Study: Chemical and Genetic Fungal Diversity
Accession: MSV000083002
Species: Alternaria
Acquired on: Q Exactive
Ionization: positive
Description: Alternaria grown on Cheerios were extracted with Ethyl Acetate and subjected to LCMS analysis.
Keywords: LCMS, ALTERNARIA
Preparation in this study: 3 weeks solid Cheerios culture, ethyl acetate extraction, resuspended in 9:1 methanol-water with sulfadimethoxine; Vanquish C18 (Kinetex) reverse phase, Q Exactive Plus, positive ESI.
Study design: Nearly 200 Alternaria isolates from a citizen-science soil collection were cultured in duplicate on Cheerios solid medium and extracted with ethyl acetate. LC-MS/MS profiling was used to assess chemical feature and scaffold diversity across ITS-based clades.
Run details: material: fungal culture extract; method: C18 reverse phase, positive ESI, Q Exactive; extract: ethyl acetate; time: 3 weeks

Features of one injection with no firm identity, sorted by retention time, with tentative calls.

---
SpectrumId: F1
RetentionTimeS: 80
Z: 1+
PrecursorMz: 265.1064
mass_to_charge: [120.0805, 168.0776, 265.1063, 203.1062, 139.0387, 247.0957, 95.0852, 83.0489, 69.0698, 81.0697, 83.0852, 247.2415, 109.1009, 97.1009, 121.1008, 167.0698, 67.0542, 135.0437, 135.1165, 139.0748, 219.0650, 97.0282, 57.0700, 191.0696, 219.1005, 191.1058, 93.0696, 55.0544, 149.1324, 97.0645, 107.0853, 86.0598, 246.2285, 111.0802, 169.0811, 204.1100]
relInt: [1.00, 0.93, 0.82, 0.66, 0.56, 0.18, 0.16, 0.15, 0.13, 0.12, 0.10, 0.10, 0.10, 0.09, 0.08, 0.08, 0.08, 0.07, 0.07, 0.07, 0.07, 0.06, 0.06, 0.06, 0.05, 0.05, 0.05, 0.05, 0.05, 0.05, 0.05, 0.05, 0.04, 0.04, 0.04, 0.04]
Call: Neutral losses: H2O to 247.0957. Small ions: 139.0387 C7H7O3+, 135.1165 C10H15+, 121.1008 C9H13+, 120.0805 C8H10N+, 109.1009 C8H13+, 97.1009 C7H13+, 97.0282 C5H5O2+, 95.0852 C7H11+, 93.0696 C7H9+, 83.0852 C6H11+, 83.0489 C5H7O+, 81.0697 C6H9+, 69.0698 C5H9+, 67.0542 C5H7+, 57.0700 C4H9+, 55.0544 C4H7+. Commonly read as 120.0805 (phenylalanine immonium), though other structures fit.

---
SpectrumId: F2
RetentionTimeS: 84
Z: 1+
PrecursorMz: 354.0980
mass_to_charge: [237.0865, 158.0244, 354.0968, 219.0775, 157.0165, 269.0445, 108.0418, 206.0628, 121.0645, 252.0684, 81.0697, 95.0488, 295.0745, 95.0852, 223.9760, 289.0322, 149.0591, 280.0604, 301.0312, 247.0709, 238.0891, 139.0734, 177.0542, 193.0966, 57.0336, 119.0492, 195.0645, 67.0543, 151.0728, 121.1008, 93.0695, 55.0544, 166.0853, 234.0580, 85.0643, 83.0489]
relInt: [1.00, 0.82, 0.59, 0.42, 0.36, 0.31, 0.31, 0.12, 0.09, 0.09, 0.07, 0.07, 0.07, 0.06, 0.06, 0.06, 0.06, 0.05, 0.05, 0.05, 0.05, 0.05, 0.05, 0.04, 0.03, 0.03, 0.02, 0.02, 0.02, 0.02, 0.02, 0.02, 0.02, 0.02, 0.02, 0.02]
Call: Small ions: 121.0645 C8H9O+, 95.0852 C7H11+, 95.0488 C6H7O+, 81.0697 C6H9+.

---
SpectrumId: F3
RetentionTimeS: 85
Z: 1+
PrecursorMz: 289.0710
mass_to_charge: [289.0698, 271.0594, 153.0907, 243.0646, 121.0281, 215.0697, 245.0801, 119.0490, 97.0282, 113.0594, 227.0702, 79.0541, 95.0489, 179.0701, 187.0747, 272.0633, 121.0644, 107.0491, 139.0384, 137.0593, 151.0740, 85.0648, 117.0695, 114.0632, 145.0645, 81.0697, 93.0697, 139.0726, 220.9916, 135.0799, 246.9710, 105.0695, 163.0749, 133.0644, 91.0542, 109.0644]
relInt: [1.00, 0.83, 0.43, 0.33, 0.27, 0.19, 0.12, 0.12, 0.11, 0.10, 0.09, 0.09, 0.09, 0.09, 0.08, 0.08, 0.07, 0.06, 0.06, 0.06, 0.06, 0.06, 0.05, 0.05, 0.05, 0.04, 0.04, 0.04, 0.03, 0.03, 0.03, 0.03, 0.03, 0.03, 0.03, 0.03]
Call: Ion formula probably C15H13O6+. (p = 0.79).
Peaks:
  79.0541 = C6H7+
  93.0697 = C7H9+
  95.0489 = C6H7O+
  97.0282 = C5H5O2+
  107.0491 = C7H7O+
  117.0695 = C9H9+
  119.0490 = C8H7O+
  121.0281 = C7H5O2+
  121.0644 = C8H9O+
  137.0593 = C8H9O2+
  139.0384 = C7H7O3+
  145.0645 = C10H9O+
  187.0747 = C12H11O2+
  215.0697 = C13H11O3+
  227.0702 = C14H11O3+
  243.0646 = C14H11O4+
  245.0801 = C14H13O4+
  271.0594 = C15H11O5+
  289.0698 = C15H13O6+ precursor

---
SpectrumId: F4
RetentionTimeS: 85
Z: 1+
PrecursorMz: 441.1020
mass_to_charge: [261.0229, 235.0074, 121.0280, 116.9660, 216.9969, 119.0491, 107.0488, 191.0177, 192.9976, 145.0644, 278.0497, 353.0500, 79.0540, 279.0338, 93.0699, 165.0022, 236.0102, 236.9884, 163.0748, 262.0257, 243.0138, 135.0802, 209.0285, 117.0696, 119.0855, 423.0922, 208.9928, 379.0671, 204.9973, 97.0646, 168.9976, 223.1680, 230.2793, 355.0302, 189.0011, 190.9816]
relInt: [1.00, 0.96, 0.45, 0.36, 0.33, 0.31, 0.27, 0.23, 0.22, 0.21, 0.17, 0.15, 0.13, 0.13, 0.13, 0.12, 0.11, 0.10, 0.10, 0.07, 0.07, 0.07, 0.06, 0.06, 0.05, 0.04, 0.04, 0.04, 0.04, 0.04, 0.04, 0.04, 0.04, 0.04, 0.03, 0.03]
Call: Likely metal adduct ion. (p = 0.51)

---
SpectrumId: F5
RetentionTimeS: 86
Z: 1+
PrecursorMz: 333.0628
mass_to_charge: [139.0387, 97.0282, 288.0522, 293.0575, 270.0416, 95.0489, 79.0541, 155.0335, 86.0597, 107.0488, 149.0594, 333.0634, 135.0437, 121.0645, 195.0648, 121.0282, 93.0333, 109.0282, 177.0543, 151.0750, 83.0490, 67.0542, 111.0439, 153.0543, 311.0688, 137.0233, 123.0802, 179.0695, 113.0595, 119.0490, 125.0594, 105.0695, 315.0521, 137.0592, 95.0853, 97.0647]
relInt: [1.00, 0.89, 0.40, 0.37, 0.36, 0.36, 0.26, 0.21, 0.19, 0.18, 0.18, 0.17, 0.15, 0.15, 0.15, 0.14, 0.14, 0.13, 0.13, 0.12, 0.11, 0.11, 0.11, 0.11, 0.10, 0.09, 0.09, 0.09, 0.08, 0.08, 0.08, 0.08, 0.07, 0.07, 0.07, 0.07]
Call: Reads as calcium adduct ion (CaC15H17O6+). (p = 0.53)

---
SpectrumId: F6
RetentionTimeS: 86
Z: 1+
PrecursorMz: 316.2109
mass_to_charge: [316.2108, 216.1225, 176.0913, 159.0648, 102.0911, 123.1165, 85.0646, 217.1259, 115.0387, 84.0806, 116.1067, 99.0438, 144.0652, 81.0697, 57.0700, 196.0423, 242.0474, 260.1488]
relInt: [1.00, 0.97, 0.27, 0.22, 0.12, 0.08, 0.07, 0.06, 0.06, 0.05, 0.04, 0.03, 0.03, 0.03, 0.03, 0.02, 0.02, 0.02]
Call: [M+H]+ of C16H29NO5; best candidate, uncertain: COC(=O)CCC(=O)OCCN1C(C)(C)CC(O)CC1(C)C. (p = 0.65).
Peaks:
  84.0806 = C5H10N+
  85.0646 = C5H9O+
  102.0911 = C5H12NO+
  115.0387 = C5H7O3+
  123.1165 = C9H15+
  159.0648 = C7H11O4+
  176.0913 = C7H14NO4+
  216.1225 = C10H18NO4+
  316.2108 = C16H30NO5+ precursor
Chance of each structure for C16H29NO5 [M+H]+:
  COC(=O)CCC(=O)OCCN1C(C)(C)CC(O)CC1(C)C: 0.65
  C=C(CC(=O)OC)OOCCN1C(C)(C)CC(O)CC1(C)C: 0.06
  COC(=O)CCC(=O)OCCN1C(C)(C)CCC(O)C1(C)C: 0.03
  other: 0.26

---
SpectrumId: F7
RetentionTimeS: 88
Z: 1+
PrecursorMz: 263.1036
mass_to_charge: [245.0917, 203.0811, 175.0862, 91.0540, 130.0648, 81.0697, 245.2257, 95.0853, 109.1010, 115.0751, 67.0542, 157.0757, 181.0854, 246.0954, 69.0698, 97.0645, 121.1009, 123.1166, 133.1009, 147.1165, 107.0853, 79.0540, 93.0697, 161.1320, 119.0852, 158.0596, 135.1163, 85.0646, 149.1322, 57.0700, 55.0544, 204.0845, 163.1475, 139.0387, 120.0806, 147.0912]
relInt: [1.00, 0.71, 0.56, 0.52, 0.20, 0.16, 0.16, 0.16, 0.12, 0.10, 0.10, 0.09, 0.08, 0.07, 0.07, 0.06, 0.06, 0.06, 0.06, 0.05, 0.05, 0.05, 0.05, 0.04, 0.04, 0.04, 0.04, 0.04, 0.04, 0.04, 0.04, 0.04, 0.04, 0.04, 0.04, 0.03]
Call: Ion formula probably C13H20KO3+. This ion alone may not settle the call.

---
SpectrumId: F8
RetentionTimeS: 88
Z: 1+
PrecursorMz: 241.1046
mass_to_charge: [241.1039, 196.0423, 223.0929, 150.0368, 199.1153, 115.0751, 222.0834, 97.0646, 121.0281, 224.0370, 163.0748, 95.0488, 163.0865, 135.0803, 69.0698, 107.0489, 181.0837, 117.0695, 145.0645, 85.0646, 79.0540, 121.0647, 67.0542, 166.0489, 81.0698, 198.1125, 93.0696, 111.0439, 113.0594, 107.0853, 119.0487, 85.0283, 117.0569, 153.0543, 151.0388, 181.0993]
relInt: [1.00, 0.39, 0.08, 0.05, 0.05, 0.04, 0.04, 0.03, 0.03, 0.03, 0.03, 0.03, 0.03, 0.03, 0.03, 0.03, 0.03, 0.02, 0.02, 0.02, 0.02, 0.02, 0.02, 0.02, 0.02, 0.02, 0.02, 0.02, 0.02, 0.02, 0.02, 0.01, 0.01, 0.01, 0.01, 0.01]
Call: Ion formula probably C10H18NaO5+. This ion alone may not settle the call.

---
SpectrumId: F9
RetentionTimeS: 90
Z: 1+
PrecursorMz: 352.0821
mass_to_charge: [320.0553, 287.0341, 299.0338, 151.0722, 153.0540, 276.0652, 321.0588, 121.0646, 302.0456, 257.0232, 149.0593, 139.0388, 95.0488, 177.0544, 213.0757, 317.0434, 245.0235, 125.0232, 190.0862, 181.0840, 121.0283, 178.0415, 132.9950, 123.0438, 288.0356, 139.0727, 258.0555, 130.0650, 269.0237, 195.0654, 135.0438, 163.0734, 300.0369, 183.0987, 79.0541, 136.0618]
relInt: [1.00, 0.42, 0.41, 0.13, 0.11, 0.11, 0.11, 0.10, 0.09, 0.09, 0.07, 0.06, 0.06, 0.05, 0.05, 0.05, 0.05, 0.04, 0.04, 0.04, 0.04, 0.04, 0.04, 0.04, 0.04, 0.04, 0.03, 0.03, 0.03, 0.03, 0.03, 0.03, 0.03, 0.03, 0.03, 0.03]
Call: [M+NH4]+ of C13H16Cl2N2O4; best candidate, uncertain: CC(=O)Nc1ccc(C(O)C(CO)NC(=O)C(Cl)Cl)cc1. Class: Benzene and substituted derivatives. This scan alone may not settle the call. (p = 0.57).
Peaks:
  95.0488 = C6H7O+
  121.0283 = C7H5O2+
  121.0646 = C8H9O+
  125.0232 = C6H5O3+
  139.0388 = C7H7O3+
  149.0593 = C9H9O2+
  153.0540 = C8H9O3+
  177.0544 = C10H9O3+
  178.0415 = C10H9ClN+
  190.0862 = C11H12NO2+
  245.0235 = C10H11Cl2N2O+
  257.0232 = C11H11Cl2N2O+
  276.0652 = C11H16Cl2N3O+
  287.0341 = C12H13Cl2N2O2+
  299.0338 = C13H13Cl2N2O2+
  302.0456 = C12H14Cl2N3O2+
  320.0553 = C12H16Cl2N3O3+
Chance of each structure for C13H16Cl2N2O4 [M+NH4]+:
  CC(=O)Nc1ccc(C(O)C(CO)NC(=O)C(Cl)Cl)cc1: 0.57
  other: 0.43

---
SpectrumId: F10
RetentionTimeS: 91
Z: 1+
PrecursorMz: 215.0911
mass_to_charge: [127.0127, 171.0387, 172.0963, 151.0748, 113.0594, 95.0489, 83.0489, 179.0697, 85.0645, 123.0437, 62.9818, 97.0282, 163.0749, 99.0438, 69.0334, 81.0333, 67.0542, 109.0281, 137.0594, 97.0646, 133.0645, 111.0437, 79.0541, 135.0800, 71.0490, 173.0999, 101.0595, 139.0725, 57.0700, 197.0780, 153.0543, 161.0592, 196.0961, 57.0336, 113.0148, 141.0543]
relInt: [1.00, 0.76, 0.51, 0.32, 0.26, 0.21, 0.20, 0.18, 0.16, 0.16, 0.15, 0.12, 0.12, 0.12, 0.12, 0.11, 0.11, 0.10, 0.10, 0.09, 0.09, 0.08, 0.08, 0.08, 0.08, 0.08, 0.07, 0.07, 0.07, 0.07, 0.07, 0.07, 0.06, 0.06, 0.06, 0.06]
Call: Ion C10H15O5+, likely [M+H]+ of C10H14O5; structure open.

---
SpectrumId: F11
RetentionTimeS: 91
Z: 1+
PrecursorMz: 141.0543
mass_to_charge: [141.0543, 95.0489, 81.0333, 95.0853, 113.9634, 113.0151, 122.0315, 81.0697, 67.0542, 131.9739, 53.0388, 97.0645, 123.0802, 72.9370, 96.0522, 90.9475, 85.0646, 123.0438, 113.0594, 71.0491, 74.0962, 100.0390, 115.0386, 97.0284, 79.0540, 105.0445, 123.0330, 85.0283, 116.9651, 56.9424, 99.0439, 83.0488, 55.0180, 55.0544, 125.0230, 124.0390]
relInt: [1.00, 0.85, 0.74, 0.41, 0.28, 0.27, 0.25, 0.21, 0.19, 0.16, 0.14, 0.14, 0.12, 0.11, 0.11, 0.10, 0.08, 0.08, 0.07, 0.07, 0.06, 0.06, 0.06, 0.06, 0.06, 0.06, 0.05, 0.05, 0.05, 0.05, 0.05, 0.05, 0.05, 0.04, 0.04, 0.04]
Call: Ion C7H9O3+, likely [M+H]+ of C7H8O3; structure open. (p = 0.74).
Peaks:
  53.0388 = C4H5+
  55.0180 = C3H3O+
  55.0544 = C4H7+
  67.0542 = C5H7+
  71.0491 = C4H7O+
  79.0540 = C6H7+
  81.0333 = C5H5O+
  83.0488 = C5H7O+
  85.0283 = C4H5O2+
  85.0646 = C5H9O+
  95.0489 = C6H7O+
  97.0284 = C5H5O2+
  97.0645 = C6H9O+
  99.0439 = C5H7O2+
  113.0594 = C6H9O2+
  115.0386 = C5H7O3+
  123.0438 = C7H7O2+
  125.0230 = C6H5O3+
  141.0543 = C7H9O3+ precursor
Chance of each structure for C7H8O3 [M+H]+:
  3-(furan-2-yl)propanoic acid, O=C(O)CCc1ccco1: 0.11
  other: 0.89

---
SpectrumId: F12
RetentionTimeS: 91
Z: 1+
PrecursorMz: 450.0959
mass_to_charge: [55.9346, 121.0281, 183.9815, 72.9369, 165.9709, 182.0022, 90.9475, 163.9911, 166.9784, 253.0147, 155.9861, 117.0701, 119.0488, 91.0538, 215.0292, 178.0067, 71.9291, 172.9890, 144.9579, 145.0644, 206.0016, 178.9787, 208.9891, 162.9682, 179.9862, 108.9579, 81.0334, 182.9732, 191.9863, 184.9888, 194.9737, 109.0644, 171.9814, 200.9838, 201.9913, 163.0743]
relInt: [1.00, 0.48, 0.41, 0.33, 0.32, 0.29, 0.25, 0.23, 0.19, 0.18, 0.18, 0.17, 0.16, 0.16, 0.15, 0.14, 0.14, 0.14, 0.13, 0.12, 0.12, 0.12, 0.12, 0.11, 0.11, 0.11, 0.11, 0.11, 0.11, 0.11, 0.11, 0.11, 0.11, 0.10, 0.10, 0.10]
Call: Small ions: 117.0701 C9H9+, 109.0644 C7H9O+, 91.0538 C7H7+, 81.0334 C5H5O+. Commonly read as 91.0538 (benzyl or tropylium), though other structures fit.

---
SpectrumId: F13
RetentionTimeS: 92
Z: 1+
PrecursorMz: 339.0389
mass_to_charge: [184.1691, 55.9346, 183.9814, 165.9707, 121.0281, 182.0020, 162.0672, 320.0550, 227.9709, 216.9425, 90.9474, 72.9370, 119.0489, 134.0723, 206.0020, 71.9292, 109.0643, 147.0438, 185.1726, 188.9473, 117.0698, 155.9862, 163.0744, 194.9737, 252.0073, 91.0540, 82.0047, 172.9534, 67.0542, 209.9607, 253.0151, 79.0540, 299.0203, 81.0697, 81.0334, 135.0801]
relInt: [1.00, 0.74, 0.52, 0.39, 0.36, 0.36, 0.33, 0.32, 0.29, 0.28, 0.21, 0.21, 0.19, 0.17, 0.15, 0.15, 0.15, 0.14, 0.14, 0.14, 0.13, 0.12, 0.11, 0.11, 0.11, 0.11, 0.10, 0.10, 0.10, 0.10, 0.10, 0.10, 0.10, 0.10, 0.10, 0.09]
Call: Reads as iron adduct ion (FeC13H17NO6+). (p = 0.80)

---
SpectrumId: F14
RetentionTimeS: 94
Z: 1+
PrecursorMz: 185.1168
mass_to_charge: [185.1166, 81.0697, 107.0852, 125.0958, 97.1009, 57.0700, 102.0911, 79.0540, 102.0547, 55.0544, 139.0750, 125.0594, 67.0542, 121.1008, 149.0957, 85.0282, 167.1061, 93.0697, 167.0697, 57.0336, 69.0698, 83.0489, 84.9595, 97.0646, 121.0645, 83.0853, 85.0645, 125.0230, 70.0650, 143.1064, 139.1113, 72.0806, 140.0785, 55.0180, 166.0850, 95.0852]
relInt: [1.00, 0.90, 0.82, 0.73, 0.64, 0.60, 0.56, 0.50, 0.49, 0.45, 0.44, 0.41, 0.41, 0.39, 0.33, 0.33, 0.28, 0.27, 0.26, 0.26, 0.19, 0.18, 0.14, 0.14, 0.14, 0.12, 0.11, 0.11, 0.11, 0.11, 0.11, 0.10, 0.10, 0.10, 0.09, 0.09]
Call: Neutral losses: 2 H2O to 149.0957, C2H6O to 139.0750, C2H4O2 to 125.0958, CH2O2 + H2O to 121.1008. Small ions: 143.1064 C8H15O2+, 139.1113 C9H15O+, 139.0750 C8H11O2+, 125.0958 C8H13O+, 125.0594 C7H9O2+, 121.1008 C9H13+, 107.0852 C8H11+, 97.1009 C7H13+, 97.0646 C6H9O+, 95.0852 C7H11+, 93.0697 C7H9+, 85.0645 C5H9O+, 85.0282 C4H5O2+, 83.0853 C6H11+, 83.0489 C5H7O+, 81.0697 C6H9+, 79.0540 C6H7+, 69.0698 C5H9+, 67.0542 C5H7+, 57.0700 C4H9+, 57.0336 C3H5O+, 55.0544 C4H7+, 55.0180 C3H3O+.

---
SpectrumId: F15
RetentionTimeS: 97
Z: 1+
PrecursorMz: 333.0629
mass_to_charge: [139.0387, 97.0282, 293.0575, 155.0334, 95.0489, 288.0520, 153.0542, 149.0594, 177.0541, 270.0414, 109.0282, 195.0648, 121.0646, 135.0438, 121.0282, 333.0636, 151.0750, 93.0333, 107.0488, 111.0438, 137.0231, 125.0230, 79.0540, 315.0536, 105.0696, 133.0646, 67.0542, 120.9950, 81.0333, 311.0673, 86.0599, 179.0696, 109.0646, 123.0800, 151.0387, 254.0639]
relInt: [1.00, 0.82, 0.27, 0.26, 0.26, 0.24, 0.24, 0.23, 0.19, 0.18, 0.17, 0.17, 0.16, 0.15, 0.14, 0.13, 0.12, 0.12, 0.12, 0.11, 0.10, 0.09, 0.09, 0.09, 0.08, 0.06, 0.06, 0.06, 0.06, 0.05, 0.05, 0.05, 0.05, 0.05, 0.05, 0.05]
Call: Reads as calcium adduct ion (CaC15H17O6+). (p = 0.53)

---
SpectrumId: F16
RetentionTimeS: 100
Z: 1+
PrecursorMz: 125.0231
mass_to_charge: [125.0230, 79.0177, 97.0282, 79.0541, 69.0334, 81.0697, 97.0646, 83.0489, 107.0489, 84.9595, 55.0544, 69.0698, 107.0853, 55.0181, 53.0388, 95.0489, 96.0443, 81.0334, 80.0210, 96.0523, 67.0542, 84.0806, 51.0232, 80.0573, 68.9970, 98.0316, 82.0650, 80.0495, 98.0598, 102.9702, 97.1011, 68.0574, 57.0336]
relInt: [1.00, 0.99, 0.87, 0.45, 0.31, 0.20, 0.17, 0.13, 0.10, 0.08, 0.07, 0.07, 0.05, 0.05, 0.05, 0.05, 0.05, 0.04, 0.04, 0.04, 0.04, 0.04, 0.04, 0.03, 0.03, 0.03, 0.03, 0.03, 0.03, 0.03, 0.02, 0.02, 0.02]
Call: Ion C6H5O3+, likely [M+H]+ of C6H4O3; structure open. (p = 0.76).
Peaks:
  53.0388 = C4H5+
  55.0181 = C3H3O+
  69.0334 = C4H5O+
  79.0177 = C5H3O+
  81.0334 = C5H5O+
  97.0282 = C5H5O2+
  125.0230 = C6H5O3+ precursor
Chance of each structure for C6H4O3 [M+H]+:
  2,5-Furandicarboxaldehyde, O=Cc1ccc(C=O)o1: 0.03
  6-oxopyran-3-carbaldehyde, O=Cc1ccc(=O)oc1: 0.03
  2-(5-oxofuran-2-ylidene)acetaldehyde, O=CC=C1C=CC(=O)O1: 0.03
  7,8-dioxabicyclo[4.2.0]octa-1,3,5-trien-2-ol, Oc1cccc2ooc12: 0.03
  other: 0.88
